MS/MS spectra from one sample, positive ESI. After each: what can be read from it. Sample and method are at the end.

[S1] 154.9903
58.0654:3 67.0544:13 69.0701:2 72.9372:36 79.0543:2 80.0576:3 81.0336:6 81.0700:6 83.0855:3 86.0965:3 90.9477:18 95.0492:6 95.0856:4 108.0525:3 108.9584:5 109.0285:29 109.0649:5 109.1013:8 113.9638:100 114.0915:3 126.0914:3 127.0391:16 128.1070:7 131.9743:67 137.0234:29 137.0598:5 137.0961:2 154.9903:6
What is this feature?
Reads as iron adduct ion (FeC4H7N2O+). Confidence 0.93. Eluted at 2.0 min.

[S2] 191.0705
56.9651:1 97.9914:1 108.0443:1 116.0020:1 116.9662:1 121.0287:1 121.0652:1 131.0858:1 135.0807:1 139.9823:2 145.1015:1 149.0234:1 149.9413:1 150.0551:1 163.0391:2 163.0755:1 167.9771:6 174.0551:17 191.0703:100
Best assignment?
Ion formula probably C11H11O3+. This scan alone may not settle the call. Eluted at 2.0 min.

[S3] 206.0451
56.9651:2 81.0336:2 93.0700:2 105.0700:5 107.0856:1 111.9992:2 116.0531:3 119.0075:2 120.0152:3 120.0809:2 121.0046:6 122.0965:3 128.0122:2 133.0648:3 135.0441:4[C8H7O2+ (loss of C2HNO2)] 142.0101:6 144.0448:3[C9H6NO+ (loss of CH2O3)] 147.0804:3 147.1169:2 148.0757:2 151.0153:17 160.0206:4 160.0388:2 160.0752:2 161.0597:2 161.0958:3 163.0249:2 164.0335:5[C8H6NO3+ (loss of C2H2O)] 164.1066:3 177.0900:2 178.0498:2 188.0344:69[C10H6NO3+ (loss of H2O)] 188.1066:2 189.0375:6 189.0548:2 206.0449:100[precursor]
Annotation?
Ion formula probably C10H8NO4+. Confidence 0.62. Eluted at 2.0 min.

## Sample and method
Species: Alternaria
Acquired on: Q Exactive
Preparation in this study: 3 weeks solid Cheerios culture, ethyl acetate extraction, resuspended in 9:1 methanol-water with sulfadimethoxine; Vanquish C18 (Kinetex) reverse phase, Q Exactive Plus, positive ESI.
Time: 3 weeks
Material: fungal culture extract
Extract: ethyl acetate
Method: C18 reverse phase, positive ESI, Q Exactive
Study: Chemical and Genetic Fungal Diversity
Accession: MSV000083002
